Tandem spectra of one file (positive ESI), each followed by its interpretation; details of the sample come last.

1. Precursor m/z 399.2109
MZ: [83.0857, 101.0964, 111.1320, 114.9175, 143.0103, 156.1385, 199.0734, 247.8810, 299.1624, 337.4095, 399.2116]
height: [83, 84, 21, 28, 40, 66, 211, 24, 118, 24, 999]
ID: Fragments with one fitting formula: 156.1385 C9H18NO+, 101.0964 C6H13O+, 83.0857 C6H11+. No formula scored well. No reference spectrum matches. Retention time: 5.7 min.

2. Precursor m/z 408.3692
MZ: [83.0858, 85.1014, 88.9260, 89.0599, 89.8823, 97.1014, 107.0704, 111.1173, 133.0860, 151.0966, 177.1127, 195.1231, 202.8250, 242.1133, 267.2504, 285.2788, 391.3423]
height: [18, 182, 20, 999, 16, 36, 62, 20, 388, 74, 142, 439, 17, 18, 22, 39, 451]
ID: Tentatively 2-[2-[2-(2-tetradecoxyethoxy)ethoxy]ethoxy]ethanol, CCCCCCCCCCCCCCOCCOCCOCCOCCO or a related isomer (C22H46O5, [M+NH4]+). Class: Organooxygen compounds. (p = 0.68). Retention time: 5.7 min.
Candidates for C22H46O5 [M+NH4]+, with the chance of each: 2-[2-[2-(2-tetradecoxyethoxy)ethoxy]ethoxy]ethanol, CCCCCCCCCCCCCCOCCOCCOCCOCCO 0.68; not listed 0.32
Assigned peaks: 85.1014 C6H13+; 107.0704 C4H11O3+; 151.0966 C6H15O4+; 195.1231 C8H19O5+; 391.3423 C22H47O5+

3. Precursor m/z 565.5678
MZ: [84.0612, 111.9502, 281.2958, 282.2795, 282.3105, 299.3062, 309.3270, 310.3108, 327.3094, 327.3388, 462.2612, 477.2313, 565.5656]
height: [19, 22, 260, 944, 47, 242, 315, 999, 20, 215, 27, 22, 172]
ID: Tentatively N-[2-(hexadecanoylamino)ethyl]octadecanamide, CCCCCCCCCCCCCCCCCC(=O)NCCNC(=O)CCCCCCCCCCCCCCC or a related isomer (C36H72N2O2, [M+H]+). Class: Fatty Acyls. (p = 0.52). Retention time: 5.7 min.
Candidates for C36H72N2O2 [M+H]+, with the chance of each: N-[2-(hexadecanoylamino)ethyl]octadecanamide, CCCCCCCCCCCCCCCCCC(=O)NCCNC(=O)CCCCCCCCCCCCCCC 0.43; not listed 0.57
Assigned peaks: 281.2958 C18H37N2+; 282.2795 C18H36NO+; 299.3062 C18H39N2O+; 309.3270 C20H41N2+; 310.3108 C20H40NO+; 327.3388 C20H43N2O+; 565.5656 C36H73N2O2+ (precursor)

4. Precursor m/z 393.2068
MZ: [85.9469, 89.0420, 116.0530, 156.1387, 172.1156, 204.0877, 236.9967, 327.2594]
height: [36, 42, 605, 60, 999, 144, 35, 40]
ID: Likely formula C18H36N2OS3 ([M+H]+, ion C18H37N2OS3+). (p = 0.76). Retention time: 5.8 min.
Candidates for C18H36N2OS3 [M+H]+, with the chance of each: CCCCN(CCCC)C(=O)SSC(=S)N(CCCC)CCCC (in silico) 0.10; CCCCN(CCCC)C(=S)S(=O)C(=S)N(CCCC)CCCC (in silico) 0.05; not listed 0.85
Assigned peaks: 89.0420 C4H9S+; 116.0530 C5H10NS+; 156.1387 C9H18NO+; 172.1156 C9H18NS+; 204.0877 C9H18NS2+

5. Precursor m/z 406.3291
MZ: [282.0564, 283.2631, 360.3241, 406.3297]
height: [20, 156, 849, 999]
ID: Likely formula C23H45NO3 ([M+Na]+, ion C23H45NNaO3+). (p = 0.71). Retention time: 5.8 min.
Candidates for C23H45NO3 [M+Na]+, with the chance of each: Serinolamide A, CCCCCCCCCCCCCC=CCCC(=O)N(C)C(CO)COC 0.16; 11-(dodecanoylamino)undecanoic acid, CCCCCCCCCCCC(=O)NCCCCCCCCCCC(=O)O 0.04; not listed 0.80
Assigned peaks: 283.2631 C18H35O2+; 360.3241 C22H43NNaO+; 406.3297 C23H45NNaO3+ (precursor)

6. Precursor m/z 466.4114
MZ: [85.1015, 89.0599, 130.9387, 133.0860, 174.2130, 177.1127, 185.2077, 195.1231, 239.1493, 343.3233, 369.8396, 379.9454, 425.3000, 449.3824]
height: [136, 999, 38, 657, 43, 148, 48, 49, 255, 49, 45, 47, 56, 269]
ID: Tentatively CCCCCCCCCCCCCCCOCCOCCOCCOCCOCCO or a related isomer (C25H52O6, [M+NH4]+). Class: Organooxygen compounds. (p = 0.52). Retention time: 5.8 min.
Candidates for C25H52O6 [M+NH4]+, with the chance of each: CCCCCCCCCCCCCCCOCCOCCOCCOCCOCCO 0.52; not listed 0.48
Assigned peaks: 85.1015 C6H13+; 195.1231 C8H19O5+; 239.1493 C10H23O6+; 449.3824 C25H53O6+

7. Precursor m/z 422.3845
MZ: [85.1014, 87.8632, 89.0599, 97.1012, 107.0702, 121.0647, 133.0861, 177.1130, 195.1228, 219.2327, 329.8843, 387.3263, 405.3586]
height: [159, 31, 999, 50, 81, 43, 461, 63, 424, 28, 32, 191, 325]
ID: Tentatively 2-[2-[2-(2-pentadecoxyethoxy)ethoxy]ethoxy]ethanol, CCCCCCCCCCCCCCCOCCOCCOCCOCCO or a related isomer (C23H48O5, [M+NH4]+). Class: Organooxygen compounds. (p = 0.69). Retention time: 5.8 min.
Candidates for C23H48O5 [M+NH4]+, with the chance of each: 2-[2-[2-(2-pentadecoxyethoxy)ethoxy]ethoxy]ethanol, CCCCCCCCCCCCCCCOCCOCCOCCOCCO 0.69; not listed 0.31
Assigned peaks: 85.1014 C6H13+; 97.1012 C7H13+; 107.0702 C4H11O3+; 121.0647 C8H9O+; 195.1228 C8H19O5+; 405.3586 C23H49O5+

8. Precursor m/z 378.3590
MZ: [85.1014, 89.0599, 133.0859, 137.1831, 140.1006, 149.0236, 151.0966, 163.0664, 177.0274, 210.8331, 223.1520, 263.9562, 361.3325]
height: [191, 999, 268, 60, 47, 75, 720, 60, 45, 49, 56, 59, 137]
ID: Tentatively 2-[2-(2-pentadecoxyethoxy)ethoxy]ethanol, CCCCCCCCCCCCCCCOCCOCCOCCO or a related isomer (C21H44O4, [M+NH4]+). Class: Organooxygen compounds. (p = 0.64). Retention time: 5.8 min.
Candidates for C21H44O4 [M+NH4]+, with the chance of each: 2-[2-(2-pentadecoxyethoxy)ethoxy]ethanol, CCCCCCCCCCCCCCCOCCOCCOCCO 0.64; not listed 0.36
Assigned peaks: 85.1014 C6H13+; 151.0966 C6H15O4+; 361.3325 C21H45O4+

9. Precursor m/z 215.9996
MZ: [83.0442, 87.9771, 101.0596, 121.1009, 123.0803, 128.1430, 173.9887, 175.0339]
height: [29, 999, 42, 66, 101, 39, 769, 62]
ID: Precursor loses C2H2O to 173.9887. No formula scored well. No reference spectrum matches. Retention time: 5.9 min.

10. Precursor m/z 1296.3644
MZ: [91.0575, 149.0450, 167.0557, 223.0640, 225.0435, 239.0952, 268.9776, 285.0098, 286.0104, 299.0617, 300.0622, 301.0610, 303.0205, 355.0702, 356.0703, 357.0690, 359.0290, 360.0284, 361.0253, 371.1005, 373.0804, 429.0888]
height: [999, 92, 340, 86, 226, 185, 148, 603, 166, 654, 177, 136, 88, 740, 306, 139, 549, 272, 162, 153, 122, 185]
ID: Likely siloxane background ion. (p = 0.95). Retention time: 7.3 min.

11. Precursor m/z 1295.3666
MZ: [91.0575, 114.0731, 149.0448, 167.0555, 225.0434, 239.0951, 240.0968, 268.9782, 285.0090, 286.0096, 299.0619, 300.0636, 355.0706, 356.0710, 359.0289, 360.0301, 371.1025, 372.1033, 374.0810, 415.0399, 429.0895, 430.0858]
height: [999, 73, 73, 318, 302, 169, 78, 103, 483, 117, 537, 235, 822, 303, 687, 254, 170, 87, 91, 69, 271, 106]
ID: Likely siloxane background ion. (p = 0.95). Retention time: 7.5 min.

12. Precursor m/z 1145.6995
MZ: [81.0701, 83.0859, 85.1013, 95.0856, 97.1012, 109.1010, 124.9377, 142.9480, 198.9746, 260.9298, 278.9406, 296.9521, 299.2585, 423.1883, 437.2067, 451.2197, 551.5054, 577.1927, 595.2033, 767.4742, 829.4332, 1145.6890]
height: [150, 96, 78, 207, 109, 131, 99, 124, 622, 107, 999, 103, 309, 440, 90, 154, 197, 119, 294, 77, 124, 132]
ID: Fragments with one fitting formula: 109.1010 C8H13+, 97.1012 C7H13+, 95.0856 C7H11+, 85.1013 C6H13+, 83.0859 C6H11+, 81.0701 C6H9+. No formula scored well. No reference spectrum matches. Retention time: 7.7 min.

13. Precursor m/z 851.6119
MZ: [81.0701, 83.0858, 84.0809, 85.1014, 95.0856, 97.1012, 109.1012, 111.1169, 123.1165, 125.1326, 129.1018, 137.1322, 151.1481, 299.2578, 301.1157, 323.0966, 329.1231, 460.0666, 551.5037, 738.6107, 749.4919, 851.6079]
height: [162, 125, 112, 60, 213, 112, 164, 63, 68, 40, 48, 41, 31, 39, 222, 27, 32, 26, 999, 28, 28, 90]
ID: Tentatively CCCCCCCCCCCCCCCCC(=O)OCC(COP(=O)(O)OCC(O)COC(=O)C(N)CCCCN)OC(=O)CCCCCCCCCCCCCC or a related isomer (C44H87N2O11P, [M+H]+). Class: Glycerophospholipids. (p = 0.52). Retention time: 7.8 min.
Candidates for C44H87N2O11P [M+H]+, with the chance of each: CCC(C)CCCCCCCCCCCCC(=O)OCC(COP(=O)(O)OCC(O)COC(=O)C(N)CCCCN)OC(=O)CCCCCCCCCCC(C)CC 0.29; CCCCCCCCCCCCCCCC(=O)OCC(COP(=O)(O)OCC(O)COC(=O)C(N)CCCCN)OC(=O)CCCCCCCCCCCCCCC 0.17; CCCCCCCCCCCCCCCCC(=O)OCC(COP(=O)(O)OCC(O)COC(=O)C(N)CCCCN)OC(=O)CCCCCCCCCCCCCC 0.13; not listed 0.41
Assigned peaks: 81.0701 C6H9+; 83.0858 C6H11+; 84.0809 C5H10N+; 85.1014 C6H13+; 95.0856 C7H11+; 97.1012 C7H13+; 109.1012 C8H13+; 111.1169 C8H15+; 123.1165 C9H15+; 125.1326 C9H17+; 129.1018 C6H13N2O+; 137.1322 C10H17+; 551.5037 C35H67O4+; 851.6079 C44H88N2O11P+ (precursor)

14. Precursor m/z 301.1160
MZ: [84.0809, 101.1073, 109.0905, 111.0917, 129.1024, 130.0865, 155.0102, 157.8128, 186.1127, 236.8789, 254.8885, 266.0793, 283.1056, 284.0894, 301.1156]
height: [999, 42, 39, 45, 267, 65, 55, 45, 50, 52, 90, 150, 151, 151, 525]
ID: Likely formula C9H21N2O7P ([M+H]+, ion C9H22N2O7P+). (p = 0.75). Retention time: 7.8 min.
Candidates for C9H21N2O7P [M+H]+, with the chance of each: NCCCCC(N)C(=O)OCC(O)COP(=O)(O)O (in silico) 0.18; not listed 0.82
Assigned peaks: 84.0809 C5H10N+; 101.1073 C5H13N2+; 111.0917 C6H11N2+; 129.1024 C6H13N2O+; 130.0865 C6H12NO2+; 155.0102 C3H8O5P+; 266.0793 C9H17NO6P+; 283.1056 C9H20N2O6P+; 284.0894 C9H19NO7P+; 301.1156 C9H22N2O7P+ (precursor)

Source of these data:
Sample origin: Bacillus subtilis
Instrument: Q Exactive
Treatment: post-ST (after coculture with Setophoma terrestris)
Strain: ALBA01
Study: Bacillus-Fungus interaction IV
Keywords: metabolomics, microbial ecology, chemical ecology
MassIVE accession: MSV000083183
